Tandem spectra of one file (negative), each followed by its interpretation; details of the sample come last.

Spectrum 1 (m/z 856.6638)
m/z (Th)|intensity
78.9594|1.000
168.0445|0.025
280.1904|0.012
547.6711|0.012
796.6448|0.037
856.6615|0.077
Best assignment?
Probably SM 42:3;O2, C47H91N2O6P, as [M+HCOO]-. What was isolated is the M+1 isotope of that ion. tR 532 s. Energy setting: 53.

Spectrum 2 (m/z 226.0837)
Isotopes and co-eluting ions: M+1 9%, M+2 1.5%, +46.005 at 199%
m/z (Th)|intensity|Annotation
50.0034|0.057|C3N-
52.0662|0.024|
65.0145|0.062|C3HN2-
66.0349|0.710|C4H4N-
70.0658|0.028|
93.0467|1.000|C5H5N2-
135.0579|0.065|
226.0840|0.116|C9H12N3O4- (precursor)
Which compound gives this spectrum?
Likely Deoxycytidine, N=c1ccn(C2CC(O)C(CO)O2)c(O)n1 (C9H13N3O4, [M-H]-). Class: Pyrimidine nucleosides. tR 521 s. Energy setting: 53.
Chance of each structure for C9H13N3O4 [M-H]-: Deoxycytidine, N=c1ccn(C2CC(O)C(CO)O2)c(O)n1 (0.89); other (0.11)

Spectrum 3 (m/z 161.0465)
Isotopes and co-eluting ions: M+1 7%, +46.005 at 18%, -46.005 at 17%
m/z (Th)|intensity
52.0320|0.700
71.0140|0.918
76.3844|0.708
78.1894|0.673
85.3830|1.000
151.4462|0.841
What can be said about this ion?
Best ion formula, uncertain: C7H5N4O-. Another ion of the same compound would help confirm this. Some main peaks are unassigned, so the spectrum may be mixed. tR 512 s. Energy setting: 53.

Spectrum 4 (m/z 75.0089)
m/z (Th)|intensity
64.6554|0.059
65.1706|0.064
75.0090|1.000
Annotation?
Ion formula C2H3O3-; adduct and structure open. This scan alone may not settle the call. tR 522 s. Energy setting: 53.

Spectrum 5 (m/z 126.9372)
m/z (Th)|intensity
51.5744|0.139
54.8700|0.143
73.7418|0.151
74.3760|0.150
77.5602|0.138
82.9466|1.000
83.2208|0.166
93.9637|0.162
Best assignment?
Reads as inorganic or metal-containing ion. This scan alone may not settle the call. tR 515 s. Energy setting: 53.

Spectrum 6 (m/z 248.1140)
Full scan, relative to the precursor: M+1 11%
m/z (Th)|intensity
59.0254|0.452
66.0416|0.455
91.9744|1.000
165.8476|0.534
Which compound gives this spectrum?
Best ion formula, uncertain: C10H18NO6-. Some main peaks are unassigned, so the spectrum may be mixed. tR 515 s. Energy setting: 53.

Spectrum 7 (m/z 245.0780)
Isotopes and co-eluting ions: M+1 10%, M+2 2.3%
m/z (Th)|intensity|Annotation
71.9320|0.129|
84.0096|1.000|C3H2NO2-
91.9716|0.246|
91.9775|0.376|
95.0260|0.179|C4H3N2O-
110.0261|0.133|C5H4NO2-
113.0369|0.255|C4H5N2O2-
120.9877|0.164|
125.0371|0.283|
155.0474|0.579|C6H7N2O3- loss of C3H6O3
218.8409|0.150|
245.0785|0.402|C9H13N2O6- (precursor)
Annotation?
[M-H]- of C9H14N2O6; best candidate, uncertain: 5,6-Dihydrouridine, O=C1CCN(C2OC(CO)C(O)C2O)C(=O)N1. This scan alone may not settle the call. tR 528 s. Energy setting: 53.
Chance of each structure for C9H14N2O6 [M-H]-: 5,6-Dihydrouridine, O=C1CCN(C2OC(CO)C(O)C2O)C(=O)N1 (0.59); other (0.41)

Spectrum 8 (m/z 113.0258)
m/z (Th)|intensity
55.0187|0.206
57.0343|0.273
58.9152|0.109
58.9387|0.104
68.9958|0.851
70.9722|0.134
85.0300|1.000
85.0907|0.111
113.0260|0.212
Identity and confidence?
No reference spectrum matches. No formula scored well. The spectrum may be mixed. tR 512 s. Energy setting: 53.

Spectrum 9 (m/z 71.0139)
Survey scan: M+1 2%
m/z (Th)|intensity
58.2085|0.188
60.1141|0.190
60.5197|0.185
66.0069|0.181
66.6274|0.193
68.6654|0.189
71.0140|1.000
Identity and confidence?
Best ion formula, uncertain: C3H3O2-. May be an in-source fragment. Some main peaks are unassigned, so the spectrum may be mixed. tR 509 s. Energy setting: 53.

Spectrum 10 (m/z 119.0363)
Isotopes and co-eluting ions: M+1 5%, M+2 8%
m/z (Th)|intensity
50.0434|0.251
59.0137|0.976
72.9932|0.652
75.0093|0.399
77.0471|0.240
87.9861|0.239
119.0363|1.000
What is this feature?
Possibly a dimer of the ion at 59.0137. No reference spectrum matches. No formula scored well. tR 525 s. Energy setting: 53.

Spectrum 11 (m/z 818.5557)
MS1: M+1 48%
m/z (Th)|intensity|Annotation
78.9594|1.000|O3P-
90.9552|0.044|
91.9750|0.156|
168.0439|0.039|
171.1039|0.106|C9H15O3-
195.1400|0.150|C12H19O2-
197.0731|0.041|
255.2334|0.478|C16H31O2-
277.2182|0.268|C18H29O2-
295.2293|0.218|C18H31O3-
570.6385|0.037|
744.2639|0.039|
758.5362|0.433|C41H77NO9P- loss of C2H4O2
818.5573|0.877|C43H81NO11P- (precursor)
Annotation?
Tentatively the lipid PC 34:2;O (C42H80NO9P, [M+HCOO]-). tR 508 s. Energy setting: 53.

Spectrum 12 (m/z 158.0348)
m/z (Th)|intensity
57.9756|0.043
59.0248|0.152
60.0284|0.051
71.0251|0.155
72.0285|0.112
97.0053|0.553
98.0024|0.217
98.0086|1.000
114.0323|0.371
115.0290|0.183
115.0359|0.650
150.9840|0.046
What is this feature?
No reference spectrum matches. No formula scored well. The spectrum may be mixed. tR 519 s. Energy setting: 53.

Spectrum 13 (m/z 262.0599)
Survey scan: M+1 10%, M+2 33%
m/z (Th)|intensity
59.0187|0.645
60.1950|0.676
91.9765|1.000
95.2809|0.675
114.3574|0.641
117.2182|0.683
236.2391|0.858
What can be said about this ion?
Best ion formula, uncertain: C9H13ClN3O4-. Another ion of the same compound would help confirm this. Some main peaks are unassigned, so the spectrum may be mixed. tR 525 s. Energy setting: 53.

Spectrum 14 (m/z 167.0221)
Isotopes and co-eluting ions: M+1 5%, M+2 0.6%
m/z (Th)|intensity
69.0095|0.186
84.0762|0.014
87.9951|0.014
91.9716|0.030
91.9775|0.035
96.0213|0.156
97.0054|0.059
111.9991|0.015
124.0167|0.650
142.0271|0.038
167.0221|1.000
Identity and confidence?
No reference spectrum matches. No formula scored well. Losses from the precursor: HNCO to 124.0167. tR 531 s. Energy setting: 53.

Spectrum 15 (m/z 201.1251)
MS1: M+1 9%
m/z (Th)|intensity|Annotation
88.0410|0.787|C3H6NO2-
157.1354|0.151|C8H17N2O- loss of CO2
195.1992|0.058|
201.1254|1.000|C9H17N2O3- (precursor)
What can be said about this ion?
Best ion formula, uncertain: C9H17N2O3-. Class: Carboxylic acids and derivatives. May be an in-source fragment. tR 535 s. Energy setting: 53.

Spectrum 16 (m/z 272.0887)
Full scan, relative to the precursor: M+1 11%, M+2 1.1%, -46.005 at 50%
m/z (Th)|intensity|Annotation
57.0102|0.340|
59.9053|0.341|
76.0852|0.381|
82.0640|0.341|
85.0263|0.354|
93.0467|0.976|C5H5N2-
226.0846|1.000|C9H12N3O4- loss of CH2O2
What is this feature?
Best ion formula, uncertain: C10H14N3O6-. tR 521 s. Energy setting: 53.

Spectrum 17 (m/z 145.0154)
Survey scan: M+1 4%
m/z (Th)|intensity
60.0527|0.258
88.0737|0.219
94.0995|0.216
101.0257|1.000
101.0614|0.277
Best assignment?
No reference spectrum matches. No formula scored well. Losses from the precursor: CO2 to 101.0257. tR 518 s. Energy setting: 53.

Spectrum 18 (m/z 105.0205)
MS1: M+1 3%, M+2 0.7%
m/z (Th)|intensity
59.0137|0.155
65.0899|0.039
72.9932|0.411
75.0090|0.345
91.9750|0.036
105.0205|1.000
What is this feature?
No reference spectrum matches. No formula scored well. tR 531 s. Energy setting: 53.

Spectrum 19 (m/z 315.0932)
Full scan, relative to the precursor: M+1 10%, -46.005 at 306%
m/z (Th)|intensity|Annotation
51.0592|0.350|
59.0138|0.332|C2H3O2-
91.9760|0.834|
123.0101|1.000|
124.0180|0.944|C6H4O3-•
Which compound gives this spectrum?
Best ion formula, uncertain: C10H19O11-. Another ion of the same compound would help confirm this. tR 515 s. Energy setting: 53.

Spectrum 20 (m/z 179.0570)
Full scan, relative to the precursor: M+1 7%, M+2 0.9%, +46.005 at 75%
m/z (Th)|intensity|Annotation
57.9755|0.647|
59.0137|1.000|C2H3O2-
66.0513|0.233|
71.0141|0.444|C3H3O2-
120.9135|0.324|
What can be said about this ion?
Best ion formula, uncertain: C7H7N4O2-. tR 511 s. Energy setting: 53.

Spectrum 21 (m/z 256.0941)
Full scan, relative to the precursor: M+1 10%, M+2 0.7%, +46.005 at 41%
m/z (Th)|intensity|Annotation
71.0141|0.096|C3H3O2-
79.0305|0.166|C4H3N2-
81.0463|0.255|C4H5N2-
91.9742|0.247|
95.0622|0.282|C5H7N2-
108.0340|0.105|C5H4N2O-•
123.0579|0.431|
124.0529|0.417|C5H6N3O-
154.9732|0.059|
166.0635|0.219|C7H8N3O2- loss of C3H6O3
189.0759|0.065|
256.0942|1.000|C10H14N3O5- (precursor)
Which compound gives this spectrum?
[M-H]- of C10H15N3O5; best candidate, uncertain: 5-Methylcytidine, Cc1cn(C2OC(CO)C(O)C2O)c(=O)nc1N. Class: Pyrimidine nucleosides. tR 535 s. Energy setting: 53.
Chance of each structure for C10H15N3O5 [M-H]-: 5-Methylcytidine, Cc1cn(C2OC(CO)C(O)C2O)c(=O)nc1N (0.67); Cc1cn(C2OCC(O)C(O)C2O)c(=O)nc1N (0.05); other (0.28)

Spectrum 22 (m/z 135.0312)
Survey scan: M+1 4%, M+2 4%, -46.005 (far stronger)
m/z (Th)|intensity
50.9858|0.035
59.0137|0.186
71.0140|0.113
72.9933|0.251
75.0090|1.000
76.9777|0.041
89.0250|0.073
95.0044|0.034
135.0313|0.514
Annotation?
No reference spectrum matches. No formula scored well. tR 512 s. Energy setting: 53.

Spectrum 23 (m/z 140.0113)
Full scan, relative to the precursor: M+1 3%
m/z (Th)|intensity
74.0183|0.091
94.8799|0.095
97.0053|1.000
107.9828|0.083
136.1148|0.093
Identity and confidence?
Best ion formula, uncertain: C2H7NO4P-. tR 522 s. Energy setting: 53.

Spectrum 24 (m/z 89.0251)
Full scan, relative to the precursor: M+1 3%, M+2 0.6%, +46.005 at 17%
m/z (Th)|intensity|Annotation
71.0140|0.028|C3H3O2- loss of H2O
72.9931|0.005|C2HO3- loss of CH4
87.0095|0.015|
89.0251|1.000|C3H5O3- (precursor)
What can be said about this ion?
Likely formula C3H6O3 ([M-H]-, ion C3H5O3-). tR 518 s. Energy setting: 53.
Chance of each structure for C3H6O3 [M-H]-: Lactic acid, CC(O)C(=O)O (0.12); 1,1-dihydroxypropan-2-one, CC(=O)C(O)O (0.08); Dihydroxyacetone, O=C(CO)CO (0.06); prop-2-ene-1,1,2-triol, C=C(O)C(O)O (0.05); 3,3-dihydroxypropanal, O=CCC(O)O (0.04); other (0.65)

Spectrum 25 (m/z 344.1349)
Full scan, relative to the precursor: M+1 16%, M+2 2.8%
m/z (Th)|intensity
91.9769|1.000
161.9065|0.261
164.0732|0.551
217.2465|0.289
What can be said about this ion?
Best ion formula, uncertain: C15H22NO8-. This scan alone may not settle the call. Some main peaks are unassigned, so the spectrum may be mixed. tR 509 s. Energy setting: 53.

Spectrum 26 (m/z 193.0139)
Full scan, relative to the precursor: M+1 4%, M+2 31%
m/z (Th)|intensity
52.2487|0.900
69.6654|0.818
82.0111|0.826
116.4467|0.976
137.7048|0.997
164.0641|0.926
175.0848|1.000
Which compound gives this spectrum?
Best ion formula, uncertain: C4H6ClN4O3-. Another ion of the same compound would help confirm this. Some main peaks are unassigned, so the spectrum may be mixed. tR 518 s. Energy setting: 53.

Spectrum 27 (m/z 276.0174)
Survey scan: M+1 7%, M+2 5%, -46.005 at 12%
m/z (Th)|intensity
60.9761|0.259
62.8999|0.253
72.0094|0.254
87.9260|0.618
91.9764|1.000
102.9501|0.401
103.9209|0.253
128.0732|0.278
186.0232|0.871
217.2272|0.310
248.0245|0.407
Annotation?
Reads as iron adduct ion (FeC8H14NO6-). tR 528 s. Energy setting: 53.

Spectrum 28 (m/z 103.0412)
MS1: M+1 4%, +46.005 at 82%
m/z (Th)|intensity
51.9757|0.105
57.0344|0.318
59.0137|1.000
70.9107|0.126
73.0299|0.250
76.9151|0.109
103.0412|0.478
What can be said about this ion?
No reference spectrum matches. No formula scored well. Losses from the precursor: CH2O to 73.0299. tR 512 s. Energy setting: 53.

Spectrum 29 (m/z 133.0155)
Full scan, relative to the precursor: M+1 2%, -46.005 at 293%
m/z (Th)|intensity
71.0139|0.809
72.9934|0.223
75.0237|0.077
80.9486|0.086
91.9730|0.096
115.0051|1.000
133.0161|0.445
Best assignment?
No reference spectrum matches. No formula scored well. Losses from the precursor: H2O to 115.0051. tR 521 s. Energy setting: 53.

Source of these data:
Sample origin: Rattus norvegicus
Instrument: Thermo Q Exactive Orbitrap
Preparation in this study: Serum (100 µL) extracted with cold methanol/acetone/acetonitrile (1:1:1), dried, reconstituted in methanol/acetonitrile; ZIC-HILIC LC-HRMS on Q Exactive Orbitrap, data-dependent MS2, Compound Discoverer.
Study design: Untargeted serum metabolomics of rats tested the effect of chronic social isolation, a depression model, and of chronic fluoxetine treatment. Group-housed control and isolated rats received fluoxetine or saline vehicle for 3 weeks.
Time: 3 weeks treatment
Material: serum
Treatment: vehicle (saline)
Health: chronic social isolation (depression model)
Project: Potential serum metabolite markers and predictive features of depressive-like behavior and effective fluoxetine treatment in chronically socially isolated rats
